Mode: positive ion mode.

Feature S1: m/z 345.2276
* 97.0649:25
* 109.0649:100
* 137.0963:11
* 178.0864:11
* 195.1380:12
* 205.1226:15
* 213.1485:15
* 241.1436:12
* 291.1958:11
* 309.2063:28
Losses from the precursor: 2 H2O to 309.2063, 3 H2O to 291.1958. Likely formula C18H32O6 ([M+H]+, ion C18H33O6+). It comes off at 4.5 min.

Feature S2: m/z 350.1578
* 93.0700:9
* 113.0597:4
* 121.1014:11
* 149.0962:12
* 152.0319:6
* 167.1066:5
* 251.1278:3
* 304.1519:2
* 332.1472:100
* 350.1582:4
Losses from the precursor: H2O to 332.1472. Likely formula C16H25NO6 ([M+Na]+, ion C16H25NNaO6+). Likely class: Carboxylic acids and derivatives. This ion alone may not settle the call. It comes off at 4.5 min.

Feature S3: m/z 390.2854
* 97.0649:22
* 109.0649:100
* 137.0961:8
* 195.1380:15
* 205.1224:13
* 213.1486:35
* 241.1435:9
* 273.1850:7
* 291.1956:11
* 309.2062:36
Likely formula C20H36O6 ([M+NH4]+, ion C20H40NO6+). It comes off at 4.5 min.

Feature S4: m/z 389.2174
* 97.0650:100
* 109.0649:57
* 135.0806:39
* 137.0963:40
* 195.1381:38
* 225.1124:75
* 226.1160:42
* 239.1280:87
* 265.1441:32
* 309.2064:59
Tentative composition C19H33O8+. It comes off at 4.6 min.

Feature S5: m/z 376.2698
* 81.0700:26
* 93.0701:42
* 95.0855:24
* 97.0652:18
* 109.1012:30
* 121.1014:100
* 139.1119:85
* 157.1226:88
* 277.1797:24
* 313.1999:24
Tentative composition C19H38NO6+. It comes off at 4.7 min.

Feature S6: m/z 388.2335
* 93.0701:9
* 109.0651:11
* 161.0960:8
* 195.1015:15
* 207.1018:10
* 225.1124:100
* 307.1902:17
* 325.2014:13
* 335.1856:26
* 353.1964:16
Losses from the precursor: H2O + NH3 to 353.1964. Tentative composition C19H34NO7+. It comes off at 4.7 min.

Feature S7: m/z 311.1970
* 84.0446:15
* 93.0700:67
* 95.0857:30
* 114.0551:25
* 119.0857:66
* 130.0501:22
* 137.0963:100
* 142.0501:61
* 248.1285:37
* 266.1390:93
Losses from the precursor: C2H7N to 266.1390. Tentative composition C16H27N2O4+. It comes off at 4.7 min.

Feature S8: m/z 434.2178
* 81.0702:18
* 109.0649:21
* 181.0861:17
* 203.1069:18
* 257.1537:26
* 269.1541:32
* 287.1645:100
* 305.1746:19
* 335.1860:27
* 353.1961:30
Losses from the precursor: C5H7NO3 to 305.1746. Low-mass fragments fit 109.0649 C7H9O+, 81.0702 C6H9+. Tentative formulas, best first: C23H32NO7+, score 0.86. It comes off at 4.8 min.

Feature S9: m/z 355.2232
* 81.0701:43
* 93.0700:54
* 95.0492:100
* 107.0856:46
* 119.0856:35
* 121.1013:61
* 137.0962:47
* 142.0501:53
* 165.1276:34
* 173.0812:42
Low-mass fragments fit 142.0501 C6H8NO3+, 95.0492 C6H7O+, 93.0700 C7H9+. Tentative formulas, best first: C18H31N2O5+, score 0.79. Top candidate: [M+H]+ of C18H30N2O5. It comes off at 4.8 min.

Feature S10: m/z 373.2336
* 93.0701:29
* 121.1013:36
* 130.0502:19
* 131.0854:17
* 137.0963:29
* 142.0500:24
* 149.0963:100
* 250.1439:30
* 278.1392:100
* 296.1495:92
Low-mass fragments fit 149.0963 C10H13O+, 142.0500 C6H8NO3+, 93.0701 C7H9+. Tentative formulas, best first: C18H33N2O6+, score 0.60. Top candidate: [M+H]+ of C18H32N2O6. It comes off at 4.9 min.

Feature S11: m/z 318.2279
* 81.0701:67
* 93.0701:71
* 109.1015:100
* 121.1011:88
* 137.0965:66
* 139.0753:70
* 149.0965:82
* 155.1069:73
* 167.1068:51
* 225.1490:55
Tentative composition C16H32NO5+. It comes off at 5.0 min.

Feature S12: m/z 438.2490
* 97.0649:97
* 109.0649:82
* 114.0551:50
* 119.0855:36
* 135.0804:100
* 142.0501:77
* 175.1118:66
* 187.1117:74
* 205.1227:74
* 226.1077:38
Likely formula C23H35NO7 ([M+H]+, ion C23H36NO7+). It comes off at 5.0 min.

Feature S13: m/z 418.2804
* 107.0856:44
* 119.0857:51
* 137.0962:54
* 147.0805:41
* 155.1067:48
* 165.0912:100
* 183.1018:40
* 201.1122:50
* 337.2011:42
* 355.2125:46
Tentative composition C21H40NO7+. It comes off at 5.0 min.

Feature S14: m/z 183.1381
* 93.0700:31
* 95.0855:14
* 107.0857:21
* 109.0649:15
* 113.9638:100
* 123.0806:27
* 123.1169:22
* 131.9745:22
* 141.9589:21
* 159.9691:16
Losses from the precursor: C2H4O2 to 123.1169. Likely formula C11H18O2 ([M+H]+, ion C11H19O2+). It comes off at 5.0 min.

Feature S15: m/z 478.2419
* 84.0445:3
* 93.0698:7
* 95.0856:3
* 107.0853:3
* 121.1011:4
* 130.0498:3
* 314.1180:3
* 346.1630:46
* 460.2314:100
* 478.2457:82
Losses from the precursor: H2O to 460.2314. Low-mass fragments fit 93.0698 C7H9+. Tentative formulas, best first: C23H37NNaO8+, score 0.88. Top candidate: [M+Na]+ of C23H37NO8. It comes off at 5.0 min.

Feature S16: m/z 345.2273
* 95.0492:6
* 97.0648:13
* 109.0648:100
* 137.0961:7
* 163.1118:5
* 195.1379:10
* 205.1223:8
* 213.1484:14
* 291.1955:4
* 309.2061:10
Likely formula C18H32O6 ([M+H]+, ion C18H33O6+). It comes off at 5.1 min.

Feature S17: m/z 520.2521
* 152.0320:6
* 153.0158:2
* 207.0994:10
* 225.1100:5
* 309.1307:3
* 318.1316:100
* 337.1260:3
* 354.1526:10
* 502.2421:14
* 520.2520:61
Losses from the precursor: H2O to 502.2421. Tentative composition C25H39NNaO9+. It comes off at 5.2 min.

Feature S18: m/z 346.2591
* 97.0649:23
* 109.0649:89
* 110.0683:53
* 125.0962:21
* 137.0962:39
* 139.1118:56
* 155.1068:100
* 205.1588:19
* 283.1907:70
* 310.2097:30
Likely formula C18H32O5 ([M+NH4]+, ion C18H36NO5+). It comes off at 5.2 min.

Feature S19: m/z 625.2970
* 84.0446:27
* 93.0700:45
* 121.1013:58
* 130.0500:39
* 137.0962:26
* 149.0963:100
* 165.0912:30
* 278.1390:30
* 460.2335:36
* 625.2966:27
Tentative composition C30H45N2O12+. It comes off at 5.2 min.

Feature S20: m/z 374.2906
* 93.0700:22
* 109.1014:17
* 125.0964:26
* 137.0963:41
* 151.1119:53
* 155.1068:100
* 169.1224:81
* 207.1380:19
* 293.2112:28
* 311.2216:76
Likely formula C20H36O5 ([M+NH4]+, ion C20H40NO5+). It comes off at 5.3 min.

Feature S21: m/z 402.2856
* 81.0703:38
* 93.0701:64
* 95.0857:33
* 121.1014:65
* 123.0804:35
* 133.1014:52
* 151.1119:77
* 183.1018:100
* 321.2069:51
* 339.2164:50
Tentative composition C21H40NO6+. It comes off at 5.3 min.

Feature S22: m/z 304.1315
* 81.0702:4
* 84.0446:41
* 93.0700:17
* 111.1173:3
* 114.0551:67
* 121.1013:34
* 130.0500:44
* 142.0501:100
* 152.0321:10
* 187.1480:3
Low-mass fragments fit 142.0501 C6H8NO3+, 130.0500 C5H8NO3+, 114.0551 C5H8NO2+. It comes off at 5.3 min.

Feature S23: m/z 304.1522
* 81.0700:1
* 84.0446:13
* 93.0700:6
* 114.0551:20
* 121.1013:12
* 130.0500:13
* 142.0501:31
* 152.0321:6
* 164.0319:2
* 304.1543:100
Low-mass fragments fit 142.0501 C6H8NO3+, 130.0500 C5H8NO3+, 114.0551 C5H8NO2+. Tentative formulas, best first: C15H23NNaO4+, score 0.08. It comes off at 5.4 min.

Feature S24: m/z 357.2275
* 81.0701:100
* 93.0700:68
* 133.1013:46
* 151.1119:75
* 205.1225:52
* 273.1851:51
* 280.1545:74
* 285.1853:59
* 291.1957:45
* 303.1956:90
Losses from the precursor: 3 H2O to 303.1956. Tentative composition C19H33O6+. It comes off at 5.4 min.

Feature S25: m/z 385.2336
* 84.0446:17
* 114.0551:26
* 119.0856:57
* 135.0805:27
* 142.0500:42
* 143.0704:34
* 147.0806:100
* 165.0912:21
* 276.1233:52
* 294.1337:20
Tentative composition C19H33N2O6+. It comes off at 5.4 min.

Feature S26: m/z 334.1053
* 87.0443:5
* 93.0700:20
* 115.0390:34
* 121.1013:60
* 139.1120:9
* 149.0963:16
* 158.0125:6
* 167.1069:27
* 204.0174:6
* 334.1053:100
Low-mass fragments fit 167.1069 C10H15O2+, 115.0390 C5H7O3+, 93.0700 C7H9+. Tentative formulas, best first: C18H17NNaO4+, score 0.15; C13H21NO7P+, score 0.10. It comes off at 5.4 min.

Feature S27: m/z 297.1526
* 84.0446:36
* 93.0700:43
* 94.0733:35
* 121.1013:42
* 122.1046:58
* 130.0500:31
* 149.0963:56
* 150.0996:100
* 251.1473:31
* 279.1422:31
Losses from the precursor: H2O to 279.1422, CH2O2 to 251.1473, C8H13NO5 to 94.0733. Low-mass fragments fit 149.0963 C10H13O+, 93.0700 C7H9+, 84.0446 C4H6NO+. It comes off at 5.4 min.

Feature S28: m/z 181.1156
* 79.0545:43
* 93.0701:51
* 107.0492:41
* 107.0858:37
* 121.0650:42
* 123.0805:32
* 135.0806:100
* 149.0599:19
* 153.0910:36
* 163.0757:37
Unassigned. It comes off at 5.4 min.

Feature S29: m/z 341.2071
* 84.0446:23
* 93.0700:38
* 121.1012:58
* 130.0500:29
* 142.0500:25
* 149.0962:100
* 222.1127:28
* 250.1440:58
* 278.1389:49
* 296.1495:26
Losses from the precursor: C2H7N to 296.1495, C3H9NO2 to 250.1440. Likely formula C17H25NO5 ([M+NH4]+, ion C17H29N2O5+). Likely class: Carboxylic acids and derivatives. It comes off at 5.4 min.

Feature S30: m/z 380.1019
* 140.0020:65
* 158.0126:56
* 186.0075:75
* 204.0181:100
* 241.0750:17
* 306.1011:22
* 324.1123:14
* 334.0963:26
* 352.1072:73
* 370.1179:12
Reads as metal adduct ion. It comes off at 5.5 min.

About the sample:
Instrument: Q Exactive
Study design: Cultures of the diatom Pseudo-nitzschia cuspidata treated with jasmonic acid were analysed by LC-MS on a Q Exactive, alongside domoic acid and related standards, blanks and QC runs.
Method: Q Exactive
Run type: standard
Material: 7'-COOH-L-NGG
Project: 220420 PcuspJA EnvMetabOrbi
